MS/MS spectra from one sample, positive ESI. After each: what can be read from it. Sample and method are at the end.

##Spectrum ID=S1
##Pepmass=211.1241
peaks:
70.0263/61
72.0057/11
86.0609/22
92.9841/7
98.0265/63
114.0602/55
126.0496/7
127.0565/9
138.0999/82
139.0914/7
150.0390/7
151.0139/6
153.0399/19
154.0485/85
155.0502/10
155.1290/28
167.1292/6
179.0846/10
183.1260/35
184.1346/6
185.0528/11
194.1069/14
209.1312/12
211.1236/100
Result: No confident formula. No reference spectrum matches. Eluted at 4.7 min.

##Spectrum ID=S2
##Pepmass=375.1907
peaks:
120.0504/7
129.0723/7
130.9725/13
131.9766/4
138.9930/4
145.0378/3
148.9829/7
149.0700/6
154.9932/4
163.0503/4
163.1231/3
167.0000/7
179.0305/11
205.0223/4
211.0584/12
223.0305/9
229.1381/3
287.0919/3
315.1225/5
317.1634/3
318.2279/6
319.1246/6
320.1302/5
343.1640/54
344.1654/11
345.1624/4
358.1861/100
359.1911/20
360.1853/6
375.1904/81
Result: Ion formula probably C20H27N2O5+. Another ion of the same compound would help confirm this. Eluted at 4.7 min.

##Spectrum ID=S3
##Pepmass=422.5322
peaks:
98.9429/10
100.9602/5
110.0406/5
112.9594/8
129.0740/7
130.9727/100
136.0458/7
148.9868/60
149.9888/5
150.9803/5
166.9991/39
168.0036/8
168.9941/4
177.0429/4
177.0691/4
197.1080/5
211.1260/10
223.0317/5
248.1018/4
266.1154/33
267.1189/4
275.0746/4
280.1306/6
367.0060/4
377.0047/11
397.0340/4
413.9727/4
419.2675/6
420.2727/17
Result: Likely inorganic or metal-containing ion. Confidence 0.80. Eluted at 4.7 min.

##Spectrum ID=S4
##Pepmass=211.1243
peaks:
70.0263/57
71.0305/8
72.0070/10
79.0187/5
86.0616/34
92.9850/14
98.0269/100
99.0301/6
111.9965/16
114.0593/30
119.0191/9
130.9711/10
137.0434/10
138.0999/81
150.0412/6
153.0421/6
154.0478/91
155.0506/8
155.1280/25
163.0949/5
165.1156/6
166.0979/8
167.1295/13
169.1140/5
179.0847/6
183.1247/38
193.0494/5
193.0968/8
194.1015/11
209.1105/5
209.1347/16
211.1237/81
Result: No confident formula. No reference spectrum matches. Eluted at 4.7 min.

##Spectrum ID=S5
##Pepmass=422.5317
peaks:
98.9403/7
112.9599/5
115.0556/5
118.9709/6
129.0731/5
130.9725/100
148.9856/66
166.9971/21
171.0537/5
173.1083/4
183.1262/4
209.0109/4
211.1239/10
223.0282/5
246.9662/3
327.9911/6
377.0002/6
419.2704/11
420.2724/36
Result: Likely inorganic or metal-containing ion. Confidence 0.80. Eluted at 4.7 min.

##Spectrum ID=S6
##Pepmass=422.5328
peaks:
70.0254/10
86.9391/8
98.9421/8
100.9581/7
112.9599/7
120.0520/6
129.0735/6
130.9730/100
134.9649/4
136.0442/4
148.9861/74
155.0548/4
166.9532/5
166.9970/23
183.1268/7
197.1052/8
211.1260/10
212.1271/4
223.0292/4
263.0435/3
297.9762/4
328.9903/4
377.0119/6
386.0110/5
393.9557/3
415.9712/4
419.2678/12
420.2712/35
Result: Likely inorganic or metal-containing ion. Confidence 0.80. Eluted at 4.8 min.

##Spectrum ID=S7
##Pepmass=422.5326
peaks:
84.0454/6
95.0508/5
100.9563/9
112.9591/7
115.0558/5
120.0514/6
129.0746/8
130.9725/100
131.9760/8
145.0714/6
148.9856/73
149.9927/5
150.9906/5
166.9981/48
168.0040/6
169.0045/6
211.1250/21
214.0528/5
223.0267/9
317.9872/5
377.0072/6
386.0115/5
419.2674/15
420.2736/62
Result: Likely inorganic or metal-containing ion. Confidence 0.80. Eluted at 4.8 min.

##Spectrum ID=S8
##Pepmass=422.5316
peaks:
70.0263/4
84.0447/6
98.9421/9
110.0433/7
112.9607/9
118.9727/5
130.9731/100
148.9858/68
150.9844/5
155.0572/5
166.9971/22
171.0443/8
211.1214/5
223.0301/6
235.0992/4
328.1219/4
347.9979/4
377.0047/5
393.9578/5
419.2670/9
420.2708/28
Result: Likely inorganic or metal-containing ion. Confidence 0.80. Eluted at 4.8 min.

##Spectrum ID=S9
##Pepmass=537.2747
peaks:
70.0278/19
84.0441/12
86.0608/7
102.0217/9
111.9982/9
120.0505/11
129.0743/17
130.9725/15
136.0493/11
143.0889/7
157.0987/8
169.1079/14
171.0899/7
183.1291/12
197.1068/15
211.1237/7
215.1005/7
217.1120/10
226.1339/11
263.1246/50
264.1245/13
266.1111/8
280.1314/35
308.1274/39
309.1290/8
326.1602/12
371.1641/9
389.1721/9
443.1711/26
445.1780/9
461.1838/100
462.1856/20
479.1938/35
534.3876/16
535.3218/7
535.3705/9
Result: Low-mass fragments fit 169.1079 C7H13N4O+, 84.0441 C4H6NO+. No confident formula. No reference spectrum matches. Eluted at 4.9 min.

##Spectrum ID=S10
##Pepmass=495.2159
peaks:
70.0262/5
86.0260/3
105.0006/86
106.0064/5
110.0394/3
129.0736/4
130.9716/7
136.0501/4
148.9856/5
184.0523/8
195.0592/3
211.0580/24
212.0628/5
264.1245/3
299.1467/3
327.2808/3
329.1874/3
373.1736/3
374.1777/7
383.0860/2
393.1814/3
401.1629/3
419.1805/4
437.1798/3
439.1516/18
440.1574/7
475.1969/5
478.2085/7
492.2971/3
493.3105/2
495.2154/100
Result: Precursor loses C4H8 to 439.1516. Low-mass fragments fit 136.0501 C6H6N3O+. No confident formula. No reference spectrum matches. Eluted at 5.1 min.

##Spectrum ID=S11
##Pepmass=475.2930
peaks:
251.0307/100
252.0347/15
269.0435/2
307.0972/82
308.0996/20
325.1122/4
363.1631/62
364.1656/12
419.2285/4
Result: Ion formula probably C26H35N8O+. Another ion of the same compound would help confirm this. Some main peaks are unassigned, so the spectrum may be mixed. Eluted at 5.6 min.

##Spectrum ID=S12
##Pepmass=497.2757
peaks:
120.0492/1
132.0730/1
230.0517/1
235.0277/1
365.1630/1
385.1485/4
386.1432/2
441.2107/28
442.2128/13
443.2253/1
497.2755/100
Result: Ion formula probably C26H34N8NaO+. A better scan would help confirm this. Confidence 0.78. Eluted at 5.7 min.
Annotated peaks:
- 385.1485 = C18H18N8NaO+ (C8H16 lost)
- 441.2107 = C22H26N8NaO+ (C4H8 lost)
- 497.2755 = C26H34N8NaO+ (precursor)

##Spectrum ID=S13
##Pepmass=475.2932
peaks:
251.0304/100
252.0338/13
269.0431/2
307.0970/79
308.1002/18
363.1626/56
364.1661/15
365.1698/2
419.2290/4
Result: Ion formula probably C26H35N8O+. Another ion of the same compound would help confirm this. Some main peaks are unassigned, so the spectrum may be mixed. Eluted at 5.7 min.

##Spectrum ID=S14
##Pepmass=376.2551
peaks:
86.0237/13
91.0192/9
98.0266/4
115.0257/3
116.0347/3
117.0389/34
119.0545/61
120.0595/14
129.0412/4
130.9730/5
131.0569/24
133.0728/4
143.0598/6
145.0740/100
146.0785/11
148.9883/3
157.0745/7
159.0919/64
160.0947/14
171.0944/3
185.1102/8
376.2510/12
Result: Low-mass fragments fit 159.0919 C10H11N2+, 86.0237 C3H4NO2+. No confident formula. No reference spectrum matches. Eluted at 5.7 min.

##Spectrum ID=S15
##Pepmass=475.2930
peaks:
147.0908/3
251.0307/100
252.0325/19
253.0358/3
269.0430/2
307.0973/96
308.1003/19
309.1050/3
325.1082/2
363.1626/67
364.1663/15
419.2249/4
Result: Ion formula probably C26H35N8O+. Another ion of the same compound would help confirm this. Some main peaks are unassigned, so the spectrum may be mixed. Eluted at 5.7 min.

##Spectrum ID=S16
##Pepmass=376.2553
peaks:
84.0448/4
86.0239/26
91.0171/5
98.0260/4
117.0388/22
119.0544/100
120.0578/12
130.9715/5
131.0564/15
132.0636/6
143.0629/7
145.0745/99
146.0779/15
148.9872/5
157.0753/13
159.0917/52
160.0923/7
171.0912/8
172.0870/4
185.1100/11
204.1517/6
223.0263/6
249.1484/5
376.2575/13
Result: Low-mass fragments fit 171.0912 C11H11N2+, 159.0917 C10H11N2+, 86.0239 C3H4NO2+. No confident formula. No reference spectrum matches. Eluted at 5.7 min.

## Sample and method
Source: Staphylococcus sp.
Mass spectrometer: impact HD
This injection: extract: SPE HLB, 100% MeOH elution; setting: human skin isolate; material: culture extract of skin isolate; medium: TSB
Title: Human Skin Microbiome Isolates
MassIVE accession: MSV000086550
